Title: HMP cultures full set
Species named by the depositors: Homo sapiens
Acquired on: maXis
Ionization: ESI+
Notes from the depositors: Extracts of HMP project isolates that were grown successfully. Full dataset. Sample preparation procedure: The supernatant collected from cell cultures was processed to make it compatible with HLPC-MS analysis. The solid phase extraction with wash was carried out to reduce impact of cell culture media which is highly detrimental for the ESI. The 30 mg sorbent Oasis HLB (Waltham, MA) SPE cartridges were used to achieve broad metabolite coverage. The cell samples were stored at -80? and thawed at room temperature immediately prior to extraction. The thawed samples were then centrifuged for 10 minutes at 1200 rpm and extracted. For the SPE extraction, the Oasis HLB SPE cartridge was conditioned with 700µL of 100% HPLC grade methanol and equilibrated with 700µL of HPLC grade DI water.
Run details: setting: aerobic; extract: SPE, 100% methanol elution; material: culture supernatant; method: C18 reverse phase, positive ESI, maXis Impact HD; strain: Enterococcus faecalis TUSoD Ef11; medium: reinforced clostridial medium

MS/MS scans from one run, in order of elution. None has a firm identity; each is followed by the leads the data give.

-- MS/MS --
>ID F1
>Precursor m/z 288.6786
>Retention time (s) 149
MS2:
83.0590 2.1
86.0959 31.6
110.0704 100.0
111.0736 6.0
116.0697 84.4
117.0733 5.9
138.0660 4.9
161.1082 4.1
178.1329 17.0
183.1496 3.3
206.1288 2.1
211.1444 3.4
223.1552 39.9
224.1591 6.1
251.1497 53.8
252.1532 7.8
Small ions: 86.0959 C5H12N+. No formula scored well. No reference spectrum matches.

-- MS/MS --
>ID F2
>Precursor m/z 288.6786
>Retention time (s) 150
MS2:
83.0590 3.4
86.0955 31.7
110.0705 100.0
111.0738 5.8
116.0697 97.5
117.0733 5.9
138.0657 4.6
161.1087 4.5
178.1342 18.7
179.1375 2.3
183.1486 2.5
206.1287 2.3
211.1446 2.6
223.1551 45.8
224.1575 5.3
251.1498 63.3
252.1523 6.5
Small ions: 86.0955 C5H12N+. No formula scored well. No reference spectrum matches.

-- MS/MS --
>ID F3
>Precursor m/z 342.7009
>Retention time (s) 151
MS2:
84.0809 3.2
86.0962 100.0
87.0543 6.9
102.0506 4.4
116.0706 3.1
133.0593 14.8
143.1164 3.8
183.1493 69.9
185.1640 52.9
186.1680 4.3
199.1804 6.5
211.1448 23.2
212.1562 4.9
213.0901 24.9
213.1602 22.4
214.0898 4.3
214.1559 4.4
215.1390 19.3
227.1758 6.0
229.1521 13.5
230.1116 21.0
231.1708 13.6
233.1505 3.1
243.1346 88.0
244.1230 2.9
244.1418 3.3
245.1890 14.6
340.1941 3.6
Small ions: 87.0543 C3H7N2O+, 86.0962 C5H12N+. No formula scored well. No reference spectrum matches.

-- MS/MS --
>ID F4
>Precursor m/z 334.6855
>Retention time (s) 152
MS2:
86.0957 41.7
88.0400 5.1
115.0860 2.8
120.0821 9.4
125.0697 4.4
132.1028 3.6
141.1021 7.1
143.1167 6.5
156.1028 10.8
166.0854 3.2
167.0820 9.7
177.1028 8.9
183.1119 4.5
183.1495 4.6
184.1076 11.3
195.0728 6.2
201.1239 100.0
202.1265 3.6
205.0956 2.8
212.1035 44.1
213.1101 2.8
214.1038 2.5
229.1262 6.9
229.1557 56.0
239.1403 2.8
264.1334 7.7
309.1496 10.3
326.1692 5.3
Small ions: 88.0400 C3H6NO2+, 86.0957 C5H12N+. No formula scored well. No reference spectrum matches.

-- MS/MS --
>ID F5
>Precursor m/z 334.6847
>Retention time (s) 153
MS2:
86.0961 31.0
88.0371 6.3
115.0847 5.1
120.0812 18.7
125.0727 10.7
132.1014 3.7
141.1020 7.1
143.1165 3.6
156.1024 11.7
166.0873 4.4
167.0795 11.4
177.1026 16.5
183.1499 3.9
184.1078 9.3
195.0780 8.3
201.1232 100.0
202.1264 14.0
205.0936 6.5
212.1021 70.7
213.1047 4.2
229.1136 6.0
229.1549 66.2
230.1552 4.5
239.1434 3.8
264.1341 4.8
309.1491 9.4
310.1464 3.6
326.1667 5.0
Small ions: 120.0812 C8H10N+, 86.0961 C5H12N+. No formula scored well. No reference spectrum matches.

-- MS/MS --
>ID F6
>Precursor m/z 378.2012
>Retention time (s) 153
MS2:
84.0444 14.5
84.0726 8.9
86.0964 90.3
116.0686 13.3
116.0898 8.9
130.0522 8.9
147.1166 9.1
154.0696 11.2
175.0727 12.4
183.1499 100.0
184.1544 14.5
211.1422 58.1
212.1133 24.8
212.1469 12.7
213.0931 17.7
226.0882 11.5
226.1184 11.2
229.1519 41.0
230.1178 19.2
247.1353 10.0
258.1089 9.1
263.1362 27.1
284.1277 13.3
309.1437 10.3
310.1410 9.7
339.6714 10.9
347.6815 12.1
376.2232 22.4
Best ion formula, uncertain: C19H28N3O5+. (p = 0.57).
Chance of each structure for C19H27N3O5 [M+H]+: COc1cccc(NC(=O)NC2C3COC(O3)C(N3CCCCC3)C2O)c1 20%; COc1ccc(NC(=O)NC2C3COC(O3)C(N3CCCCC3)C2O)cc1 10%; something else 70%
Peak assignments: 84.0444 = C4H6NO+; 86.0964 = C5H12N+; 147.1166 = C11H15+; 154.0696 = C4H12NO5+; 175.0727 = C9H9N3O+•; 183.1499 = C10H19N2O+ (C9H9NO4 lost); 211.1422 = C11H19N2O2+ (C8H9NO3 lost); 212.1133 = C10H16N2O3+•; 226.1184 = C10H16N3O3+ (C9H12O2 lost); 230.1178 = C14H16NO2+ (C5H12N2O3 lost); 247.1353 = C18H17N+•; 258.1089 = C10H16N3O5+ (C9H12 lost); 263.1362 = C14H19N2O3+ (C5H9NO2 lost); 284.1277 = C17H18NO3+ (C2H10N2O2 lost); 309.1437 = C15H21N2O5+ (C4H7N lost)

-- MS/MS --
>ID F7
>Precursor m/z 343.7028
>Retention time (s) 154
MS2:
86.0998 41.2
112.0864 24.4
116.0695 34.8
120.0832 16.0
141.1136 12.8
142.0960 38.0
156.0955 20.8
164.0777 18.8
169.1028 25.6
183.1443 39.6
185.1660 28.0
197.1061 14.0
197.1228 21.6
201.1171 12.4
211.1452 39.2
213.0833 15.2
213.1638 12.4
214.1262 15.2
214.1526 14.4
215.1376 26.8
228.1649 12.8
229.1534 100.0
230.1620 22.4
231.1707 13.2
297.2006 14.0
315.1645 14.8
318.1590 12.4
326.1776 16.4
Small ions: 116.0695 C5H10NO2+. No formula scored well. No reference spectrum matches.

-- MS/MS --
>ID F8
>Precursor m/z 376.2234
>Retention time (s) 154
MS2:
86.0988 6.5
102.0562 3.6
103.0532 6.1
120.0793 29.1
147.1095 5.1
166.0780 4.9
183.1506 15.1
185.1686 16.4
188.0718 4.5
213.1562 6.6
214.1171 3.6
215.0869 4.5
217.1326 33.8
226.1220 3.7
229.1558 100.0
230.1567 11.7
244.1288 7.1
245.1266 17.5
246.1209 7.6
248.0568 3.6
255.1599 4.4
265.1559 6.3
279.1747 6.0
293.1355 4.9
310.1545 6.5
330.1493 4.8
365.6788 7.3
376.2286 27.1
Likely formula C20H29N3O4 ([M+H]+, ion C20H30N3O4+). (p = 0.88).
Chance of each structure for C20H29N3O4 [M+H]+: Phe-Pro-Ile, CCC(C)C(NC(=O)C1CCCN1C(=O)C(N)Cc1ccccc1)C(=O)O 37%; CC(C)C(NC(=O)C1CCN(C(=O)C(N)Cc2ccccc2)CC1)C(=O)O 14%; something else 49%
Peak assignments: 103.0532 = C8H7+; 120.0793 = C8H10N+; 217.1326 = C13H17N2O+ (C7H13NO3 lost); 244.1288 = C10H18N3O4+ (C10H12 lost); 245.1266 = C14H17N2O2+ (C6H13NO2 lost); 255.1599 = C14H23O4+ (C6H7N3 lost); 310.1545 = C18H20N3O2+ (C2H10O2 lost)

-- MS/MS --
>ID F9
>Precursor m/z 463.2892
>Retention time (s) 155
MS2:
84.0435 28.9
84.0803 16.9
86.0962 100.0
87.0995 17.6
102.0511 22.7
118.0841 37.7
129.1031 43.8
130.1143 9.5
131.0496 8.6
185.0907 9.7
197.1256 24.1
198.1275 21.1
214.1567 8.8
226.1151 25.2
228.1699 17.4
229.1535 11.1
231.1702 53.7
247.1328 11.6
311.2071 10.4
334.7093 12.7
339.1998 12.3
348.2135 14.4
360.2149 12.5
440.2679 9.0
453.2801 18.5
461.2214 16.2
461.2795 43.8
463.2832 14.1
Small ions: 129.1031 C6H13N2O+, 86.0962 C5H12N+, 84.0803 C5H10N+. No formula scored well. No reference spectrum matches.

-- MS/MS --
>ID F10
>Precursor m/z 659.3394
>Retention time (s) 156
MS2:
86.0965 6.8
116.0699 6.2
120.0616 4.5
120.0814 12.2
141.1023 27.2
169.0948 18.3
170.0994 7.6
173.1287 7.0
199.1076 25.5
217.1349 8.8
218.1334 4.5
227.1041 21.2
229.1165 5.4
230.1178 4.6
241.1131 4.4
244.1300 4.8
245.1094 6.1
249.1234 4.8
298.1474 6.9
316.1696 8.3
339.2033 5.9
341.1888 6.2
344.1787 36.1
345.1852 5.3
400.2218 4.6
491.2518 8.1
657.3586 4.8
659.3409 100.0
Likely formula C32H46N6O9 ([M+H]+, ion C32H47N6O9+). Likely class: Carboxylic acids and derivatives. This scan alone may not settle the call. (p = 0.93).
Chance of each structure for C32H46N6O9 [M+H]+: CC(N)C(=O)N1CCCC1C(=O)NC(Cc1ccccc1)C(=O)N1CCCC1C(=O)NC(CCC(=O)O)C(=O)NC(C(=O)O)C(C)C (in silico) 21%; something else 79%
Peak assignments: 86.0965 = C5H12N+; 116.0699 = C5H10NO2+; 120.0814 = C8H10N+; 141.1023 = C7H13N2O+; 169.0948 = C6H11N5O+•; 173.1287 = C8H17N2O2+; 199.1076 = C9H15N2O3+; 227.1041 = C11H11N6+; 229.1165 = C10H17N2O4+; 230.1178 = C14H16NO2+; 241.1131 = C6H17N4O6+; 245.1094 = C5H17N4O7+; 249.1234 = C13H17N2O3+; 400.2218 = C22H30N3O4+; 659.3409 = C32H47N6O9+ precursor

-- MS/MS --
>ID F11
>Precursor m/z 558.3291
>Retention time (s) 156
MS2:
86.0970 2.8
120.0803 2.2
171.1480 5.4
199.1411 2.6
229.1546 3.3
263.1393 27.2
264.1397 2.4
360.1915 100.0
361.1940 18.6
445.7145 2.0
[M+H]+ of C29H43N5O6; probably CC(C)C(N)C(=O)NC(C(=O)N1CCCC1C(=O)N1CCCC1C(=O)NC(Cc1ccccc1)C(=O)O)C(C)C or a near isomer. Likely class: Polypeptides. (p = 0.77).
Chance of each structure for C29H43N5O6 [M+H]+: CC(C)C(N)C(=O)NC(C(=O)N1CCCC1C(=O)N1CCCC1C(=O)NC(Cc1ccccc1)C(=O)O)C(C)C 77%; something else 23%
Peak assignments: 171.1480 = C9H19N2O+; 263.1393 = C14H19N2O3+; 360.1915 = C19H26N3O4+ (C10H18N2O2 lost)

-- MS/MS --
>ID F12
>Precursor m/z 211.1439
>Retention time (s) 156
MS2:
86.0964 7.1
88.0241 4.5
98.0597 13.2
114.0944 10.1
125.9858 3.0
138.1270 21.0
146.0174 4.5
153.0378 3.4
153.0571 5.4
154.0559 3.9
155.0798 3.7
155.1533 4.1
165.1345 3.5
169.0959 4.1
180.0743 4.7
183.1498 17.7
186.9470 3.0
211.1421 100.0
[M+H]+ of C11H18N2O2; a weak lead is Cyclo(proline-leucine), CC(C)CC1NC(=O)C2CCCN2C1=O or something close to it. Likely class: Carboxylic acids and derivatives. (p = 0.67).
Chance of each structure for C11H18N2O2 [M+H]+: Cyclo(proline-leucine), CC(C)CC1NC(=O)C2CCCN2C1=O 44%; CCCCC1NC(=O)C2CCCN2C1=O 9%; something else 47%
Peak assignments: 86.0964 = C5H12N+ (C6H7NO2 lost); 98.0597 = C5H8NO+ (C6H11NO lost); 138.1270 = C9H16N+ (C2H3NO2 lost); 155.0798 = C7H11N2O2+ (C4H8 lost); 155.1533 = C9H19N2+ (C2O2 lost); 169.0959 = C8H13N2O2+ (C3H6 lost); 183.1498 = C10H19N2O+ (CO lost); 211.1421 = C11H19N2O2+ precursor

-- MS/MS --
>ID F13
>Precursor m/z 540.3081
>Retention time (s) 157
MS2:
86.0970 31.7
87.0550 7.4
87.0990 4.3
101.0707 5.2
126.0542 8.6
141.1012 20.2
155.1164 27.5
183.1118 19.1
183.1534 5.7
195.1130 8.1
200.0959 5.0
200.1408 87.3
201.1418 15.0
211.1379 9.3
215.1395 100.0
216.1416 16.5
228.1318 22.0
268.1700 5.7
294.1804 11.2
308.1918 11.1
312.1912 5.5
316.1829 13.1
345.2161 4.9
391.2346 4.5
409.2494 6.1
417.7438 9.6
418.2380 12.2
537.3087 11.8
Small ions: 101.0707 C4H9N2O+, 87.0550 C3H7N2O+, 86.0970 C5H12N+. No formula scored well. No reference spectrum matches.

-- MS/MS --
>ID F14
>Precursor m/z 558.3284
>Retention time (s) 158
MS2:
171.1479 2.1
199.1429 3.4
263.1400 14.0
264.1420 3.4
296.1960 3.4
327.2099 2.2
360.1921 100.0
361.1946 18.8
[M+H]+ of C29H43N5O6; probably CC(C)C(N)C(=O)NC(C(=O)N1CCCC1C(=O)N1CCCC1C(=O)NC(Cc1ccccc1)C(=O)O)C(C)C or a near isomer. Likely class: Polypeptides. (p = 0.77).
Chance of each structure for C29H43N5O6 [M+H]+: CC(C)C(N)C(=O)NC(C(=O)N1CCCC1C(=O)N1CCCC1C(=O)NC(Cc1ccccc1)C(=O)O)C(C)C 77%; something else 23%
Peak assignments: 263.1400 = C14H19N2O3+; 360.1921 = C19H26N3O4+ (C10H18N2O2 lost)

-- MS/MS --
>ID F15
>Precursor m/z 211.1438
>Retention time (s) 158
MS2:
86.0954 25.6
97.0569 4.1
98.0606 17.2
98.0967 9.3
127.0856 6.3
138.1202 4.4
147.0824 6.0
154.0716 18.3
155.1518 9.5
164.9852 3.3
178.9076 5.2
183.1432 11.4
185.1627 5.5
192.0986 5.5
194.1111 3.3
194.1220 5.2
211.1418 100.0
[M+H]+ of C11H18N2O2; a weak lead is Cyclo(proline-leucine), CC(C)CC1NC(=O)C2CCCN2C1=O or something close to it.
